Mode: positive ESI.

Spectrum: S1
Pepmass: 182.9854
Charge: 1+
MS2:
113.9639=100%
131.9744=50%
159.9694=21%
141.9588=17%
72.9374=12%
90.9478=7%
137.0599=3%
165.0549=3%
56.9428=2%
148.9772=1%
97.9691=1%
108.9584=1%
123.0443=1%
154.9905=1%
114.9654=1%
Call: Reads as inorganic or metal-containing ion. (p = 0.80). Eluted at 67 s.

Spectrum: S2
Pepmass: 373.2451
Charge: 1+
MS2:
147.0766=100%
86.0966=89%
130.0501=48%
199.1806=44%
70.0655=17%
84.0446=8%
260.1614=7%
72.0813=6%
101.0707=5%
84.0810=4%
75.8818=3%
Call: [M+H]+ of C17H32N4O5; a weak lead is Ile-Ile-Gln, CCC(C)C(N)C(=O)NC(C(=O)NC(CCC(N)=O)C(=O)O)C(C)CC or something close to it. Class: Polypeptides. (p = 0.52). Eluted at 68 s.
Peak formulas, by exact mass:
- 260.1614: C11H22N3O4+
- 199.1806: C11H23N2O+
- 147.0766: C5H11N2O3+
- 130.0501: C5H8NO3+
- 101.0707: C4H9N2O+
- 86.0966: C5H12N+
- 84.0810: C5H10N+
- 84.0446: C4H6NO+
- 72.0813: C4H10N+
- 70.0655: C4H8N+
Chance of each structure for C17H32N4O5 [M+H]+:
- Leu-Leu-Gln, CC(C)CC(N)C(=O)NC(CC(C)C)C(=O)NC(CCC(N)=O)C(=O)O 0.12
- Ile-Ile-Gln, CCC(C)C(N)C(=O)NC(C(=O)NC(CCC(N)=O)C(=O)O)C(C)CC 0.09
- Leu-Ile-Gln, CCC(C)C(NC(=O)C(N)CC(C)C)C(=O)NC(CCC(N)=O)C(=O)O 0.08
- Ile-Leu-Gln, CCC(C)C(N)C(=O)NC(CC(C)C)C(=O)NC(CCC(N)=O)C(=O)O 0.07
- not listed 0.64

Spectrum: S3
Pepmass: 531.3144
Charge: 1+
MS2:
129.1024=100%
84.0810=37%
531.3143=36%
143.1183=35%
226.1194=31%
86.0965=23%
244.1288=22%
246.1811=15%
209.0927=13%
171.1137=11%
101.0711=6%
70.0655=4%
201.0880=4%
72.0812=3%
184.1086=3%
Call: Tentative composition C23H43N6O8+. Class: Carboxylic acids and derivatives. (p = 0.82). Eluted at 65 s.
Peak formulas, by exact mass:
- 531.3143: C23H43N6O8+ (precursor)
- 246.1811: C11H24N3O3+
- 244.1288: C10H18N3O4+
- 226.1194: C10H16N3O3+
- 209.0927: C10H13N2O3+
- 171.1137: C8H15N2O2+
- 143.1183: C7H15N2O+
- 129.1024: C6H13N2O+
- 101.0711: C4H9N2O+
- 86.0965: C5H12N+
- 84.0810: C5H10N+

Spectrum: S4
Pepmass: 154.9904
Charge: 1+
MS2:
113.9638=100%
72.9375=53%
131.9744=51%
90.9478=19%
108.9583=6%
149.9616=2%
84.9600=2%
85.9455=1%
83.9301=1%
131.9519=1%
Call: Reads as inorganic or metal-containing ion. (p = 0.80). Eluted at 52 s.

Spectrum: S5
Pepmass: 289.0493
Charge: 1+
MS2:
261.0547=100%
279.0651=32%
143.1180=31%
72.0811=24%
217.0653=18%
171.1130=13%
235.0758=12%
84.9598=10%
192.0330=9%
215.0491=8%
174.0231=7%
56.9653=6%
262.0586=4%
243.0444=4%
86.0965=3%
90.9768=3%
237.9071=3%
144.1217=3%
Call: Precursor loses CO to 261.0547. By mass alone: 72.0811 C4H10N+. No formula scored well. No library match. Eluted at 50 s.

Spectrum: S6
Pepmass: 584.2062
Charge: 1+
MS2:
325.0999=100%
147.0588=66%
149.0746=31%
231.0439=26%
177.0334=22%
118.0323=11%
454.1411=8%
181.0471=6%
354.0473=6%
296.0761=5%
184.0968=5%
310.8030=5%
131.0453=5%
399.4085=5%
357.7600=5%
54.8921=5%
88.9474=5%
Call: C21H38N5O10S2+; most likely C21H37N5O10S2 as [M+H]+. No structure assigned. (p = 0.86). Eluted at 71 s.
Peak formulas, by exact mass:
- 296.0761: C13H14NO7+
- 184.0968: C9H14NO3+
- 181.0471: C5H13N2OS2+
- 149.0746: C5H13N2OS+
- 147.0588: C5H11N2OS+
- 131.0453: C4H7N2O3+
- 118.0323: C4H8NOS+
Chance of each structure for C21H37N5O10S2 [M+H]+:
- CC(C)(CO)C(O)C(=O)NCCC(=O)NCCSSCC(NC(=O)CCC(N)C(=O)O)C(=O)NCC(=O)O (in silico) 0.23
- not listed 0.77

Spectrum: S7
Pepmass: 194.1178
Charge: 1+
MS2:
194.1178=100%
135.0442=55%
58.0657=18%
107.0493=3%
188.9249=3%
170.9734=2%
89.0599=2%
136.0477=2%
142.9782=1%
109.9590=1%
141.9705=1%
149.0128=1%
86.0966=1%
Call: Tentatively (4-carboxyphenyl)methyl-trimethylazanium, C[N+](C)(C)Cc1ccc(C(=O)O)cc1 (C11H16NO2, [M]+). (p = 0.57). Eluted at 67 s.
Peak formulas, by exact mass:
- 194.1178: C11H16NO2+ (precursor)
- 135.0442: C8H7O2+ loss of C3H9N
- 107.0493: C7H7O+ loss of C4H9NO
- 58.0657: C3H8N+
Chance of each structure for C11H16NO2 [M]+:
- (4-carboxyphenyl)methyl-trimethylazanium, C[N+](C)(C)Cc1ccc(C(=O)O)cc1 0.57
- (3-carboxyphenyl)methyl-trimethylazanium, C[N+](C)(C)Cc1cccc(C(=O)O)c1 0.06
- not listed 0.37

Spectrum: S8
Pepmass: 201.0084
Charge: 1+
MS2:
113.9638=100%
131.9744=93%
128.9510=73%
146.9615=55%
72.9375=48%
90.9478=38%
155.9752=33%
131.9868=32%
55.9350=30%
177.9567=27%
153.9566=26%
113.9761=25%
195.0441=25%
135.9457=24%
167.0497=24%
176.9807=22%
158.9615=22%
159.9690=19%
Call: Reads as inorganic or metal-containing ion. (p = 0.80). Eluted at 63 s.

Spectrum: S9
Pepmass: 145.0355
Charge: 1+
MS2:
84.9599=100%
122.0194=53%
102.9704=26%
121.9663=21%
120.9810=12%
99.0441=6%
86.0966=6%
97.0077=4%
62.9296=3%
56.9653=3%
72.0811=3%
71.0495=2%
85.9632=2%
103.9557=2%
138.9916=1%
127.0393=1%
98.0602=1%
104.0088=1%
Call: By mass alone: 99.0441 C5H7O2+. No formula scored well. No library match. Eluted at 69 s.

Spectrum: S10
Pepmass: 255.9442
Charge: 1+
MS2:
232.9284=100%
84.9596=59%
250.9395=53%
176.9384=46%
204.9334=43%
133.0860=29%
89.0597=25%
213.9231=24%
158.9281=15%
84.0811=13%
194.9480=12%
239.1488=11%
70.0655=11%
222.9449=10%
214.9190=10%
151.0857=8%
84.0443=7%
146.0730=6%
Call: Reads as inorganic or metal-containing ion. (p = 0.80). Eluted at 60 s.

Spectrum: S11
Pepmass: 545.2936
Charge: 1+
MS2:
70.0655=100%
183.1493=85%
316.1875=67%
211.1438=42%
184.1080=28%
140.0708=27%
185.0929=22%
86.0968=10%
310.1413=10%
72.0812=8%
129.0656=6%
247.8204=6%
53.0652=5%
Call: By mass alone: 140.0708 C7H10NO2+, 129.0656 C5H9N2O2+, 86.0968 C5H12N+, 72.0812 C4H10N+, 70.0655 C4H8N+. Often a marker: 70.0655 (proline immonium); isomers are possible. Candidate ion formulas, none certain: C23H41N6O9+ 0.11. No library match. Eluted at 66 s.

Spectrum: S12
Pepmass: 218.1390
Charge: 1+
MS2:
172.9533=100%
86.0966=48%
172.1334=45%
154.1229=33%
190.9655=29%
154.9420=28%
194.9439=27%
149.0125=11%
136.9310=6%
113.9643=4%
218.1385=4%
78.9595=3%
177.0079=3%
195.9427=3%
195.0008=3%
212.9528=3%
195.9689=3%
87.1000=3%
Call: The ion is C10H20NO4+. Much of the strong signal is not assigned to this ion. Eluted at 62 s.

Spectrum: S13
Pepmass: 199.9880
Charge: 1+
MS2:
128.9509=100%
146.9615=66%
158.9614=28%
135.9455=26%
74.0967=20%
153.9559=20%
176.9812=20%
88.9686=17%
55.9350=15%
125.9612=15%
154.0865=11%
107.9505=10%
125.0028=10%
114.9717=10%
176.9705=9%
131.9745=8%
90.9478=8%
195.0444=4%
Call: Reads as inorganic or metal-containing ion. (p = 0.80). Eluted at 70 s.

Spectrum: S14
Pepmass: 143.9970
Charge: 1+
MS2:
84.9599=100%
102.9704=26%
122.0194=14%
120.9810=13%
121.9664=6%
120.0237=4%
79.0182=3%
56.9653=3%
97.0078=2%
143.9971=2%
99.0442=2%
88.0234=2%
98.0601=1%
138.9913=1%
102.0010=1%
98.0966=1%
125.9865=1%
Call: Reads as inorganic or metal-containing ion. (p = 0.80). Eluted at 71 s.

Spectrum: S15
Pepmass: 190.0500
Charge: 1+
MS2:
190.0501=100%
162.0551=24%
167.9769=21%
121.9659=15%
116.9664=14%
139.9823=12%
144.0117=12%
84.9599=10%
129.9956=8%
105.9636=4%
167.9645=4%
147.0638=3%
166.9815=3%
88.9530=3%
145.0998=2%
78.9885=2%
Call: [M+H]+ of C10H7NO3, probably Kynurenic acid, O=C(O)c1cc(=O)c2ccccc2[nH]1. Eluted at 69 s.

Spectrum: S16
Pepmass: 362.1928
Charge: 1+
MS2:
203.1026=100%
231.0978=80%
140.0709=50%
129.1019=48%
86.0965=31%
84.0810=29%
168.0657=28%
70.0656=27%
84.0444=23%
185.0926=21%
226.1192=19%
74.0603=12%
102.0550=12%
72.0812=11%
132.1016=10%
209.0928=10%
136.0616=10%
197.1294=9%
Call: [M+H]+ of C15H27N3O7; a weak lead is Thr-Glu-Ile, CCC(C)C(NC(=O)C(CCC(=O)O)NC(=O)C(N)C(C)O)C(=O)O or something close to it. Class: Polypeptides. (p = 0.51). Eluted at 64 s.
Peak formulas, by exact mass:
- 231.0978: C9H15N2O5+
- 226.1192: C10H16N3O3+
- 203.1026: C8H15N2O4+
- 197.1294: C10H17N2O2+
- 185.0926: C8H13N2O3+
- 168.0657: C8H10NO3+
- 140.0709: C7H10NO2+
- 136.0616: C4H10NO4+
- 132.1016: C6H14NO2+
- 129.1019: C6H13N2O+
- 102.0550: C4H8NO2+
- 86.0965: C5H12N+
- 84.0810: C5H10N+
- 84.0444: C4H6NO+
- 74.0603: C3H8NO+
- 72.0812: C4H10N+
- 70.0656: C4H8N+
Chance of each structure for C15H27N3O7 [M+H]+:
- Thr-Glu-Leu, CC(C)CC(NC(=O)C(CCC(=O)O)NC(=O)C(N)C(C)O)C(=O)O 0.25
- Thr-Glu-Ile, CCC(C)C(NC(=O)C(CCC(=O)O)NC(=O)C(N)C(C)O)C(=O)O 0.09
- not listed 0.66

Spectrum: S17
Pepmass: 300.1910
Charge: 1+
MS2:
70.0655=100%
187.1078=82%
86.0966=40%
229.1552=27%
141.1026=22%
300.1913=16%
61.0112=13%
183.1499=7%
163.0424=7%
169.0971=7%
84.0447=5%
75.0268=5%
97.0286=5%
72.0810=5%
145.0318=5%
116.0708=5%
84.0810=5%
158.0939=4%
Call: [M+H]+ of C14H25N3O4; a weak lead is Ala-Pro-Ile, CCC(C)C(NC(=O)C1CCCN1C(=O)C(C)N)C(=O)O or something close to it. (p = 0.51). Eluted at 70 s.
Peak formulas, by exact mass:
- 300.1913: C14H26N3O4+ (precursor)
- 229.1552: C11H21N2O3+ loss of C3H5NO
- 187.1078: C8H15N2O3+
- 183.1499: C10H19N2O+
- 169.0971: C8H13N2O2+
- 141.1026: C7H13N2O+
- 116.0708: C5H10NO2+
- 97.0286: C5H5O2+
- 86.0966: C5H12N+
- 84.0810: C5H10N+
- 84.0447: C4H6NO+
- 72.0810: C4H10N+
- 70.0655: C4H8N+

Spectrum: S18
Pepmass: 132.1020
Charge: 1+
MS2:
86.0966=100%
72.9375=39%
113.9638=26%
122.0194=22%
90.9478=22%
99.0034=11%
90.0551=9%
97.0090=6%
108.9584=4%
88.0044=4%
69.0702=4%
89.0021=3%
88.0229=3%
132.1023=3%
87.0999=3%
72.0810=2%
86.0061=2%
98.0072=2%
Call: C6H14NO2+; most likely C6H13NO2 as [M+H]+. No structure assigned. Much of the strong signal is not assigned to this ion. Eluted at 61 s.

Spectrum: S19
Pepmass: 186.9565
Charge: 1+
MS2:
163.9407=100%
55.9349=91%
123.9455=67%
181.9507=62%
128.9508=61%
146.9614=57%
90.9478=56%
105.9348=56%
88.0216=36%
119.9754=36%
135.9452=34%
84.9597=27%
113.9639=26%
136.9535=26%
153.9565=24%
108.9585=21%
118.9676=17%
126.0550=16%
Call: Reads as inorganic or metal-containing ion. (p = 0.80). Eluted at 69 s.

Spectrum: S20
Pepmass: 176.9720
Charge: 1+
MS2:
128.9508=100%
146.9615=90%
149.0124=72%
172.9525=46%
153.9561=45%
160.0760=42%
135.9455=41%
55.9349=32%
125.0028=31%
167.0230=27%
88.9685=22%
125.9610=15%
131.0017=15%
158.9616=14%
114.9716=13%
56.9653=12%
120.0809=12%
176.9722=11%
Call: Reads as inorganic or metal-containing ion. (p = 0.80). Eluted at 51 s.

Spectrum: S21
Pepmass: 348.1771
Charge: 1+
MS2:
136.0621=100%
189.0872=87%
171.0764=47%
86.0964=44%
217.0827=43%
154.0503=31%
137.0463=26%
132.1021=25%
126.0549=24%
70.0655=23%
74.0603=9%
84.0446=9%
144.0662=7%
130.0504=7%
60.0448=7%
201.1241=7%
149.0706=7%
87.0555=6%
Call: C14H26N3O7+; most likely C14H25N3O7 as [M+H]+. No structure assigned. (p = 0.95). Eluted at 51 s.
Peak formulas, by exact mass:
- 217.0827: C8H13N2O5+
- 201.1241: C9H17N2O3+
- 189.0872: C7H13N2O4+
- 171.0764: C7H11N2O3+
- 154.0503: C7H8NO3+
- 149.0706: C8H9N2O+
- 144.0662: C6H10NO3+
- 137.0463: C7H7NO2+•
- 132.1021: C6H14NO2+
- 130.0504: C5H8NO3+
- 126.0549: C6H8NO2+
- 87.0555: C3H7N2O+
- 86.0964: C5H12N+
- 84.0446: C4H6NO+
- 74.0603: C3H8NO+
- 70.0655: C4H8N+
- 60.0448: C2H6NO+

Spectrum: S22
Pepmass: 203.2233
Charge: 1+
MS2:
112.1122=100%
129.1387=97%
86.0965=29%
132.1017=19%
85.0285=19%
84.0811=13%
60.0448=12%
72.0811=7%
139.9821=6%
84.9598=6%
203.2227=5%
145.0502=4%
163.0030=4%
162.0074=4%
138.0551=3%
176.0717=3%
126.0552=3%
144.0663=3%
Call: Tentatively Spermine, NCCCNCCCCNCCCN (C10H26N4, [M+H]+). Much of the strong signal is not assigned to this ion. Eluted at 56 s.

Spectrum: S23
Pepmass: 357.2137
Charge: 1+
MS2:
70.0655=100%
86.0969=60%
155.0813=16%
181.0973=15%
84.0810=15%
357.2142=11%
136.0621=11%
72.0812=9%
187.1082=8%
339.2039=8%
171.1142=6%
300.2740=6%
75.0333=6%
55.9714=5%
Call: C16H29N4O5+; most likely C16H28N4O5 as [M+H]+. No structure assigned. (p = 0.89). Eluted at 62 s.
Peak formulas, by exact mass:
- 357.2142: C16H29N4O5+ (precursor)
- 339.2039: C16H27N4O4+ loss of H2O
- 187.1082: C8H15N2O3+
- 181.0973: C9H13N2O2+
- 155.0813: C7H11N2O2+
- 86.0969: C5H12N+
- 84.0810: C5H10N+
- 72.0812: C4H10N+
- 70.0655: C4H8N+

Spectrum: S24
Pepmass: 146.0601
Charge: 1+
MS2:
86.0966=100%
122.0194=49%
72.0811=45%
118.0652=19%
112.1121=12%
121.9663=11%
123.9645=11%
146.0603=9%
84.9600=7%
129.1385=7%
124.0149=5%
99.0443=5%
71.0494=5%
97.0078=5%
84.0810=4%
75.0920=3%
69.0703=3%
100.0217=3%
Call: The ion is C9H8NO+. Much of the strong signal is not assigned to this ion. Eluted at 55 s.

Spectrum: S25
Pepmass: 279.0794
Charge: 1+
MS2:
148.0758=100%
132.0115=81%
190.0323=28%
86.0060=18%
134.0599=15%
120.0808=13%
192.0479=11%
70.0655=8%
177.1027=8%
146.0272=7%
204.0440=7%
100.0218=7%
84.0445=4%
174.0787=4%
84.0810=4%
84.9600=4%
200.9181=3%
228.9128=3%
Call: Tentatively O=C(O)C1CSC(Cc2c[nH]c3ccc(O)cc23)N1 (C13H14N2O3S, [M+H]+). Class: Carboxylic acids and derivatives. (p = 0.69). Eluted at 53 s.
Peak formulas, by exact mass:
- 192.0479: C10H10NOS+ loss of C3H5NO2
- 190.0323: C10H8NOS+ loss of C3H7NO2
- 177.1027: C10H13N2O+
- 148.0758: C9H10NO+
- 146.0272: C5H8NO2S+
- 134.0599: C8H8NO+
- 132.0115: C4H6NO2S+
- 120.0808: C8H10N+
- 100.0218: C4H6NS+
- 86.0060: C3H4NS+
- 84.0810: C5H10N+
- 84.0445: C4H6NO+
- 70.0655: C4H8N+
Chance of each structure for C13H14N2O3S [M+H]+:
- O=C(O)C1CSC(Cc2c[nH]c3ccc(O)cc23)N1 0.69
- not listed 0.31
